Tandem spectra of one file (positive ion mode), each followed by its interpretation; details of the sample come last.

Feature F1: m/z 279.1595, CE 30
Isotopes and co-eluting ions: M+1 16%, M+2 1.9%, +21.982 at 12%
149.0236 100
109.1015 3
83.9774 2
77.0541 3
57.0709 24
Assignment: [M+H]+ of C16H22O4; a weak lead is Dibutyl phthalate, CCCCOC(=O)c1ccccc1C(=O)OCCCC or something close to it. Estimated probability 0.62. tR 0.2 min.
Fragment ions: m/z 57.0709 C4H9+ | m/z 149.0236 C8H5O3+
Structure candidates for C16H22O4 [M+H]+, most likely first: Dibutyl phthalate, CCCCOC(=O)c1ccccc1C(=O)OCCCC (48%) | Diisobutyl phthalate, CC(C)COC(=O)c1ccccc1C(=O)OCC(C)C (11%) | MEHP, CCCCC(CC)COC(=O)c1ccccc1C(=O)O (5%) | Octyl hydrogen phthalate, CCCCCCCCOC(=O)c1ccccc1C(=O)O (4%) | none of these (32%)

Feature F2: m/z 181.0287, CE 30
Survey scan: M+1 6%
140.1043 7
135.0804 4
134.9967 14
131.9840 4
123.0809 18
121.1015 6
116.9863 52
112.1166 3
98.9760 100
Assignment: Likely inorganic or metal-containing ion. Estimated probability 0.80. tR 0.2 min.

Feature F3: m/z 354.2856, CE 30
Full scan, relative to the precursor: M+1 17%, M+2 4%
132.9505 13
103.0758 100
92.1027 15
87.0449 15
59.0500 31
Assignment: Tentative composition C17H40NO6+. Likely class: Organooxygen compounds. A better scan would help confirm this. Estimated probability 0.69. tR 0.2 min.
Fragment ions: m/z 59.0500 C3H7O+ | m/z 87.0449 C4H7O2+ | m/z 103.0758 C5H11O2+
Structure candidates for C17H36O6 [M+NH4]+, most likely first: CCCCCCOCCOCCOCCOCCOCCOC (14%) | none of these (86%)

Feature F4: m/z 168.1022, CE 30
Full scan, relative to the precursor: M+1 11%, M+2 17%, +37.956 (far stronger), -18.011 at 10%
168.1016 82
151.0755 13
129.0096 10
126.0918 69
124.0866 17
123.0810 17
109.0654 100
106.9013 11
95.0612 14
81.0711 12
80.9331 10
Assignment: Likely formula C9H13NO2 ([M+H]+, ion C9H14NO2+). Estimated probability 0.73. tR 0.2 min.
Fragment ions: m/z 81.0711 C6H9+ (C3H5NO2 lost) | m/z 109.0654 C7H9O+ (C2H5NO lost) | m/z 123.0810 C8H11O+ (CH3NO lost) | m/z 126.0918 C7H12NO+ (C2H2O lost) | m/z 151.0755 C9H11O2+ (NH3 lost) | m/z 168.1016 C9H14NO2+ (precursor)
Structure candidates, most likely first: Azaspirodecanedione, O=C1CC2(CCCC2)CC(=O)N1 as [M+H]+ (48%) | p-Tolyl acetate, CC(=O)Oc1ccc(C)cc1 as [M+NH4]+ (12%) | o-Tolyl acetate, CC(=O)Oc1ccccc1C as [M+NH4]+ (4%) | none of these (36%)

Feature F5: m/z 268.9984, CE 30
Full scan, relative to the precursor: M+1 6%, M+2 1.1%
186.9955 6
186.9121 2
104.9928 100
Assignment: Reads as salt cluster ion (C6H9O6Na4+). Estimated probability 0.97. tR 0.2 min.

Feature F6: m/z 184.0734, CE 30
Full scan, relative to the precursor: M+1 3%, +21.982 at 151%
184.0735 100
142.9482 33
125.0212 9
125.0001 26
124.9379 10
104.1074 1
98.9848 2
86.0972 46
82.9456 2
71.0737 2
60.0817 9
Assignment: Tentatively Phosphocholine, C[N+](C)(C)CCOP(=O)([O-])O (C5H15NO4P, [M]+). Estimated probability 0.55. tR 0.3 min.
Fragment ions: m/z 60.0817 C3H10N+ | m/z 86.0972 C5H12N+ (H3PO4 lost) | m/z 125.0001 C2H6O4P+ (C3H9N lost) | m/z 184.0735 C5H15NO4P+ (precursor)
Structure candidates for C5H14NO4P [M]+, most likely first: Phosphocholine, C[N+](C)(C)CCOP(=O)([O-])O (55%) | none of these (45%)

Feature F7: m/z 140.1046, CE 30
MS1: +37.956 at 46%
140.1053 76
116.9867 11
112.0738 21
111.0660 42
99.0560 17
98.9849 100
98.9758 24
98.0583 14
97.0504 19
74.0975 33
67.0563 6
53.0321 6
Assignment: Mass differences fit C2H4 to 112.0738, C3H6 to 98.0583. tR 0.4 min.

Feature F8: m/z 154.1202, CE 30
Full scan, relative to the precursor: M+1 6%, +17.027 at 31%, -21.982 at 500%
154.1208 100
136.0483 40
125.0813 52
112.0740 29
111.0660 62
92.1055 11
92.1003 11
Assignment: Tentative composition C7H17NNaO+. A better scan would help confirm this. Estimated probability 0.71. tR 0.4 min.
Fragment ions: m/z 112.0740 C4H11NNaO+ (C3H6 lost) | m/z 154.1208 C7H17NNaO+ (precursor)
Structure candidates for C7H17NO [M+Na]+, most likely first: N,N-diethylpropan-2-amine oxide, CC[N+]([O-])(CC)C(C)C (18%) | N,N-diethylpropan-1-amine oxide, CCC[N+]([O-])(CC)CC (in silico) (5%) | none of these (77%)

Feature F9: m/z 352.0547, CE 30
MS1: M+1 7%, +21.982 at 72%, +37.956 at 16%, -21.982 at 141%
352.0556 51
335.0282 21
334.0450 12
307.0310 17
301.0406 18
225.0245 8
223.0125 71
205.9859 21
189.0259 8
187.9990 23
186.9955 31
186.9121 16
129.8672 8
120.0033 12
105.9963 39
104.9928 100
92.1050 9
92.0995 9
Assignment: Mass differences fit H2O to 334.0450, C5H7NO3 to 223.0125. tR 0.4 min.

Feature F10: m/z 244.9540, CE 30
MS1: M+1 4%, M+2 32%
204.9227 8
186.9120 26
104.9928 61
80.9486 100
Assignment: Likely inorganic or metal-containing ion. Estimated probability 0.80. tR 0.4 min.

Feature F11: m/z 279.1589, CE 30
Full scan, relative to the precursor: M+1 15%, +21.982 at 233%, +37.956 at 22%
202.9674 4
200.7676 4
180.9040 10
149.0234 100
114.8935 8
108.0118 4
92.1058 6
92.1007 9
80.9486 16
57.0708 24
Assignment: [M+H]+ of C16H22O4; a weak lead is Dibutyl phthalate, CCCCOC(=O)c1ccccc1C(=O)OCCCC or something close to it. A better scan would help confirm this. Estimated probability 0.63. tR 0.4 min.
Fragment ions: m/z 57.0708 C4H9+ | m/z 149.0234 C8H5O3+
Structure candidates for C16H22O4 [M+H]+, most likely first: Dibutyl phthalate, CCCCOC(=O)c1ccccc1C(=O)OCCCC (63%) | Diisobutyl phthalate, CC(C)COC(=O)c1ccccc1C(=O)OCC(C)C (7%) | none of these (30%)

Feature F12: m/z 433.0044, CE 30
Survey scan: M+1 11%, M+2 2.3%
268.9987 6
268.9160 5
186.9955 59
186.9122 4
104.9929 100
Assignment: Reads as salt cluster ion (C10H15O10Na6+). Estimated probability 0.87. tR 0.4 min.

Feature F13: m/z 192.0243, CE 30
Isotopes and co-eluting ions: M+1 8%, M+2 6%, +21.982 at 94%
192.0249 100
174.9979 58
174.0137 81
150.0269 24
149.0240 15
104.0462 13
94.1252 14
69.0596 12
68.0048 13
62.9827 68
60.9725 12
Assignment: Mass differences fit NH3 to 174.9979, H2O to 174.0137, C5H7NO3 to 62.9827. tR 0.4 min.

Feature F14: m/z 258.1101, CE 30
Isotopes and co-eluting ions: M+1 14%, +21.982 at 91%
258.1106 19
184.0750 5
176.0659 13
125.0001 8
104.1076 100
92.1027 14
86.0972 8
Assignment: Candidate ion formulas, none certain: C8H21NO6P+ (71% of fragment height). If C8H21NO6P+: peaks explained: 184.0750 C5H15NO4P+, 125.0001 C2H6O4P+, 104.1076 C5H14NO+, 86.0972 C5H12N+. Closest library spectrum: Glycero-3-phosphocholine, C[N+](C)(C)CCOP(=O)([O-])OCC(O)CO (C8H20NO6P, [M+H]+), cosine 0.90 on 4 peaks; too weak to name it. tR 0.4 min.

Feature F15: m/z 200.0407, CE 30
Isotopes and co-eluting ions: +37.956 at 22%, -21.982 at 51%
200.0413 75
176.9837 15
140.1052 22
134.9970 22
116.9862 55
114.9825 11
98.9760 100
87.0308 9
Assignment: Likely inorganic or metal-containing ion. Estimated probability 0.80. tR 0.4 min.

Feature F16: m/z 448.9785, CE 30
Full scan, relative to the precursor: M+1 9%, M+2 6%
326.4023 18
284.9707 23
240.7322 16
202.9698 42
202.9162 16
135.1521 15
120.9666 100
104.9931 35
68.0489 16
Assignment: Likely inorganic or metal-containing ion. Estimated probability 0.80. tR 0.4 min.

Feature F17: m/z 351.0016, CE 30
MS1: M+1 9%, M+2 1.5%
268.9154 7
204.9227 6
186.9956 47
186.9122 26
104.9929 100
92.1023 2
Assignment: Reads as salt cluster ion (C8H12O8Na5+). Estimated probability 0.97. tR 0.5 min.

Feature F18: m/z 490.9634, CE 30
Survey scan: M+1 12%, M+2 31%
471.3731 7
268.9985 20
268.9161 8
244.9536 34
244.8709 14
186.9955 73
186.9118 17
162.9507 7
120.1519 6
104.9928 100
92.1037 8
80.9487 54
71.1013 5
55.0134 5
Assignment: Reads as salt cluster ion (C10H15O10ClNa7+). Estimated probability 0.83. tR 0.5 min.

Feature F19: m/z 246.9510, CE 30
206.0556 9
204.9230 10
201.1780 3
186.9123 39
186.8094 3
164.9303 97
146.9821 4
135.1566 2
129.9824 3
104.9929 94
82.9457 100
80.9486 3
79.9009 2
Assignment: Likely inorganic or metal-containing ion. Estimated probability 0.80. The spectrum may be mixed. tR 0.5 min.

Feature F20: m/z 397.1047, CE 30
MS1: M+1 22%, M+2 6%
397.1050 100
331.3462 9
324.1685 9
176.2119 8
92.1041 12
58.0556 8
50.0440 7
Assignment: Tentative composition C20H22KO6+. Another ion of the same compound would help confirm this. tR 0.5 min.

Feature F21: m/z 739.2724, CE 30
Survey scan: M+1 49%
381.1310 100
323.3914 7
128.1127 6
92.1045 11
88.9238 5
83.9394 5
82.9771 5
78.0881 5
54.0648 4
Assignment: Tentative composition C40H44NaO12+. A better scan would help confirm this. Estimated probability 0.72. tR 0.5 min.
Fragment ions: m/z 381.1310 C29H17O+

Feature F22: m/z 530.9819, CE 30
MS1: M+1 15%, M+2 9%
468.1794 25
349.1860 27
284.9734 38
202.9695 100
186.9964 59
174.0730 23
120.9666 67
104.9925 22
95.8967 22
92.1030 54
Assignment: Likely inorganic or metal-containing ion. Estimated probability 0.80. tR 0.5 min.

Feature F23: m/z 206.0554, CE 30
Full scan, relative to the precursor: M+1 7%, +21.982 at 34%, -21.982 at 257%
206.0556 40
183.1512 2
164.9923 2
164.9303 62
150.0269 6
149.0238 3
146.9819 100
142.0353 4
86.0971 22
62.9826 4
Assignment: Tentatively Phosphocholine, C[N+](C)(C)CCOP(=O)([O-])O (C5H14NO4P, [M+Na]+). Estimated probability 0.67. tR 0.5 min.
Fragment ions: m/z 86.0971 C5H12N+ | m/z 146.9819 C2H5NaO4P+ (C3H9N lost) | m/z 206.0556 C5H14NNaO4P+ (precursor)
Structure candidates for C5H14NO4P [M+Na]+, most likely first: Phosphocholine, C[N+](C)(C)CCOP(=O)([O-])O (67%) | none of these (33%)

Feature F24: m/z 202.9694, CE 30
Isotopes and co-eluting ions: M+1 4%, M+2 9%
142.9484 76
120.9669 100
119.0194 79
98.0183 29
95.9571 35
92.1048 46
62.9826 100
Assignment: Likely inorganic or metal-containing ion. Estimated probability 0.80. tR 0.5 min.

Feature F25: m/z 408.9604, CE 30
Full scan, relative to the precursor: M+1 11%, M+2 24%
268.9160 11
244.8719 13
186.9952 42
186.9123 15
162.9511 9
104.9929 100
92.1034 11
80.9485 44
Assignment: Reads as salt cluster ion (C8H12O8ClNa6+). Estimated probability 0.95. tR 0.5 min.

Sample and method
Organism: Homo sapiens
MS platform: Thermo Q Exactive Orbitrap
Strain: A375
Extract: methanol
Material: melanoma cells
Method: positive ion mode, C18 reversed phase
Sample: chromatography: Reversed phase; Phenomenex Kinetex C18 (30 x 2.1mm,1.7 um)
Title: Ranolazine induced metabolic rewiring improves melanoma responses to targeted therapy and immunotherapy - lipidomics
